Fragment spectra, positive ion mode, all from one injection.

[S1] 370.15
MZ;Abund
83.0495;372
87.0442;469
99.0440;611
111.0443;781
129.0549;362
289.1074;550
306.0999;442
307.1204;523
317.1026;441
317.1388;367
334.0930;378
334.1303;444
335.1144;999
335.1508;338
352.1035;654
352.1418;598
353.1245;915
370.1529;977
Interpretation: Low-mass fragments fit 129.0549 C6H9O3+, 111.0443 C6H7O2+, 99.0440 C5H7O2+, 87.0442 C4H7O2+, 83.0495 C5H7O+. No formula scored well. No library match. Retention time: 179 s.

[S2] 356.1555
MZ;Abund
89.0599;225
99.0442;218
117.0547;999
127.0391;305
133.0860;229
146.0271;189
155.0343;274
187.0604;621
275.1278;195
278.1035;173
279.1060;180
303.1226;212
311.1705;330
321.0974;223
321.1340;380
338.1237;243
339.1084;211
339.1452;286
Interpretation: Low-mass fragments fit 155.0343 C7H7O4+, 133.0860 C6H13O3+, 127.0391 C6H7O3+, 117.0547 C5H9O3+, 99.0442 C5H7O2+, 89.0599 C4H9O2+. No formula scored well. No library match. Retention time: 225 s.

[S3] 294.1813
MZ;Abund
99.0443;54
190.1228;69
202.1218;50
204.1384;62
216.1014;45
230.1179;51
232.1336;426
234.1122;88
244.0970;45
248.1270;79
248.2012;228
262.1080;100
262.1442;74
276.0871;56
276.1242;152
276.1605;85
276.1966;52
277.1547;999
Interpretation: Low-mass fragments fit 99.0443 C5H7O2+. No formula scored well. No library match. Retention time: 263 s.

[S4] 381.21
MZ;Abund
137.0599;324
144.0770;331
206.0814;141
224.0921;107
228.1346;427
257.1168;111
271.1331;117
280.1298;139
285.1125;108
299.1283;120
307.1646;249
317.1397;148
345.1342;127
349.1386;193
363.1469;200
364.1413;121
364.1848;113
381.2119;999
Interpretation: Low-mass fragments fit 144.0770 C5H10N3O2+, 137.0599 C8H9O2+. No formula scored well. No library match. Retention time: 281 s.

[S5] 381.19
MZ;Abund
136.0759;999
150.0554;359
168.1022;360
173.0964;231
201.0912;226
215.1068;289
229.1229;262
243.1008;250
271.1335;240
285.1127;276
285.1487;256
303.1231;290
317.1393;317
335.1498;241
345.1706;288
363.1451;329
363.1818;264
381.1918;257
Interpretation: Low-mass fragments fit 168.1022 C9H14NO2+, 136.0759 C8H10NO+. No formula scored well. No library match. Retention time: 355 s.

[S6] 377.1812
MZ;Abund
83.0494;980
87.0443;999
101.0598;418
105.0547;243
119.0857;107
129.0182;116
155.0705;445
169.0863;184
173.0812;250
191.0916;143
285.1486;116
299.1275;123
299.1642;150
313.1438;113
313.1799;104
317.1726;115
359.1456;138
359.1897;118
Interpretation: Low-mass fragments fit 173.0812 C8H13O4+, 169.0863 C9H13O3+, 155.0705 C8H11O3+, 129.0182 C5H5O4+, 119.0857 C9H11+, 105.0547 C4H9O3+, 101.0598 C5H9O2+, 87.0443 C4H7O2+, 83.0494 C5H7O+. No formula scored well. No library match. Retention time: 414 s.

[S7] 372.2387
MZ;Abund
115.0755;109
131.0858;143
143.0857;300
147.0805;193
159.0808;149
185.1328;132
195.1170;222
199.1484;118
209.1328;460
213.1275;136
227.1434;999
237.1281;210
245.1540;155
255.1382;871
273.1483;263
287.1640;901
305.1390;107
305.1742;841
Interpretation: Low-mass fragments fit 143.0857 C11H11+, 131.0858 C10H11+, 115.0755 C6H11O2+. No formula scored well. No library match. Retention time: 446 s.

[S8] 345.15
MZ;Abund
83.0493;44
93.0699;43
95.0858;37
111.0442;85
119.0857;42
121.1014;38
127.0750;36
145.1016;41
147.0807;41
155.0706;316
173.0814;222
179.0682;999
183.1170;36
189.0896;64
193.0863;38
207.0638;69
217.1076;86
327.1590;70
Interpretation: Low-mass fragments fit 173.0814 C8H13O4+, 155.0706 C8H11O3+, 111.0442 C6H7O2+. No formula scored well. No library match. Retention time: 452 s.

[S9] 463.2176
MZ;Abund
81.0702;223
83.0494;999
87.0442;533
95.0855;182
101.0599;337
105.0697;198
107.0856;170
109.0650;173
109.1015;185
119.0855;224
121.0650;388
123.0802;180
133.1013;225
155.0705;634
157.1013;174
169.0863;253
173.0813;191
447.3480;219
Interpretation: Low-mass fragments fit 173.0813 C8H13O4+, 169.0863 C9H13O3+, 157.1013 C12H13+, 155.0705 C8H11O3+, 133.1013 C10H13+, 123.0802 C8H11O+, 121.0650 C8H9O+, 119.0855 C9H11+, 109.1015 C8H13+, 109.0650 C7H9O+, 107.0856 C8H11+, 105.0697 C8H9+, 101.0599 C5H9O2+, 95.0855 C7H11+, 87.0442 C4H7O2+, 83.0494 C5H7O+, 81.0702 C6H9+. No formula scored well. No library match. Retention time: 471 s.

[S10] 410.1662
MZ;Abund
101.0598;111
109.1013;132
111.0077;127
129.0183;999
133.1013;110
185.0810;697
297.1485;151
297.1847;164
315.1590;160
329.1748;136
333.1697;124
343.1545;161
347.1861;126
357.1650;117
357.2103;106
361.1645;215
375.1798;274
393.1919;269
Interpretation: Low-mass fragments fit 133.1013 C10H13+, 129.0183 C5H5O4+, 111.0077 C5H3O3+, 109.1013 C8H13+, 101.0598 C5H9O2+. No formula scored well. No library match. Retention time: 481 s.

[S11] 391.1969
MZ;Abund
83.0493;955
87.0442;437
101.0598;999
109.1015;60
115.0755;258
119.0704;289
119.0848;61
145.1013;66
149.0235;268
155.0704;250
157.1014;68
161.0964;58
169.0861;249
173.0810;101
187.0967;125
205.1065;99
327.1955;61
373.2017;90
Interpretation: Low-mass fragments fit 173.0810 C8H13O4+, 169.0861 C9H13O3+, 157.1014 C12H13+, 155.0704 C8H11O3+, 145.1013 C11H13+, 119.0704 C5H11O3+, 115.0755 C6H11O2+, 109.1015 C8H13+, 101.0598 C5H9O2+, 87.0442 C4H7O2+, 83.0493 C5H7O+. No formula scored well. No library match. Retention time: 494 s.

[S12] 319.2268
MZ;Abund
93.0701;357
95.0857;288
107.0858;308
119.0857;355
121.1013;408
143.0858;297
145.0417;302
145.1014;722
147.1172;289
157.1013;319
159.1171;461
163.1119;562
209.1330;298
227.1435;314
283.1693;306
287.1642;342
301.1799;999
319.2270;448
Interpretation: Low-mass fragments fit 163.1119 C11H15O+, 159.1171 C12H15+, 157.1013 C12H13+, 147.1172 C11H15+, 145.1014 C11H13+, 143.0858 C11H11+, 121.1013 C9H13+, 119.0857 C9H11+, 107.0858 C8H11+, 95.0857 C7H11+, 93.0701 C7H9+. No formula scored well. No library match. Retention time: 501 s.

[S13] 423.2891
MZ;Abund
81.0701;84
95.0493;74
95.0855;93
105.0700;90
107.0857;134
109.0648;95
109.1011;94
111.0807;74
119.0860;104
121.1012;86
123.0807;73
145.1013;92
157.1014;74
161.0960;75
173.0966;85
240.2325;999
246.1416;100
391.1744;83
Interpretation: Low-mass fragments fit 161.0960 C11H13O+, 157.1014 C12H13+, 145.1013 C11H13+, 123.0807 C8H11O+, 121.1012 C9H13+, 119.0860 C9H11+, 111.0807 C7H11O+, 109.1011 C8H13+, 109.0648 C7H9O+, 107.0857 C8H11+, 105.0700 C8H9+, 95.0855 C7H11+, 95.0493 C6H7O+, 81.0701 C6H9+. No formula scored well. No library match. Retention time: 511 s.

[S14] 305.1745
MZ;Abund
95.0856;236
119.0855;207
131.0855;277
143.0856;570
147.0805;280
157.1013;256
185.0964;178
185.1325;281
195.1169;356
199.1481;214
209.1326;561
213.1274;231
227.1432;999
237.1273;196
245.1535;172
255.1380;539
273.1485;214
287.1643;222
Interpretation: Low-mass fragments fit 157.1013 C12H13+, 143.0856 C11H11+, 131.0855 C10H11+, 119.0855 C9H11+, 95.0856 C7H11+. No formula scored well. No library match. Retention time: 564 s.

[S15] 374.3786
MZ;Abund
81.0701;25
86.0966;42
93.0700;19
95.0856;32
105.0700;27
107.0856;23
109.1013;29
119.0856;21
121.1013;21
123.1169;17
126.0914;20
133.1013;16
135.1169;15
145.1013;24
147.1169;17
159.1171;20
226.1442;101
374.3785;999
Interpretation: Low-mass fragments fit 159.1171 C12H15+, 147.1169 C11H15+, 145.1013 C11H13+, 135.1169 C10H15+, 133.1013 C10H13+, 126.0914 C7H12NO+, 123.1169 C9H15+, 121.1013 C9H13+, 119.0856 C9H11+, 109.1013 C8H13+, 107.0856 C8H11+, 105.0700 C8H9+, 95.0856 C7H11+, 93.0700 C7H9+, 86.0966 C5H12N+, 81.0701 C6H9+. No formula scored well. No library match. Retention time: 630 s.

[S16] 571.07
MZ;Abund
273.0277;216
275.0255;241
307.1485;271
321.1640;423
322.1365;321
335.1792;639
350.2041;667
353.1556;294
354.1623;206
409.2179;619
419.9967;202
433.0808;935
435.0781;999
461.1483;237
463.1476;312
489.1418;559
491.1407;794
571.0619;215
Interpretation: No formula scored well. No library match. Retention time: 672 s.

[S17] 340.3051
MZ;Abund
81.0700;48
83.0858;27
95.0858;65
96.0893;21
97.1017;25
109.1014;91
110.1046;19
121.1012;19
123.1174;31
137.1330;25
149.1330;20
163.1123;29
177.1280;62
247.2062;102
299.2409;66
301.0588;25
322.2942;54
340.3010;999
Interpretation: Low-mass fragments fit 137.1330 C10H17+, 123.1174 C9H15+, 121.1012 C9H13+, 109.1014 C8H13+, 97.1017 C7H13+, 95.0858 C7H11+, 83.0858 C6H11+, 81.0700 C6H9+. No formula scored well. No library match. Retention time: 673 s.

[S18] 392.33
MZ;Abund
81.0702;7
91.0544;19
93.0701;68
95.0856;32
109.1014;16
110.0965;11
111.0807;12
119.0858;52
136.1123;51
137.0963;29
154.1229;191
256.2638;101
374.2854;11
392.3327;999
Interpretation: Low-mass fragments fit 154.1229 C9H16NO+, 137.0963 C9H13O+, 136.1123 C9H14N+, 119.0858 C9H11+, 111.0807 C7H11O+, 110.0965 C7H12N+, 109.1014 C8H13+, 95.0856 C7H11+, 93.0701 C7H9+, 91.0544 C7H7+. No formula scored well. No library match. Retention time: 726 s.

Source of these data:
Source given for the study: environmental samples
MS platform: Q Exactive
Setting: coral reef, Moorea
Material: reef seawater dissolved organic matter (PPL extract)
Extract: solid-phase extraction (PPL)
Data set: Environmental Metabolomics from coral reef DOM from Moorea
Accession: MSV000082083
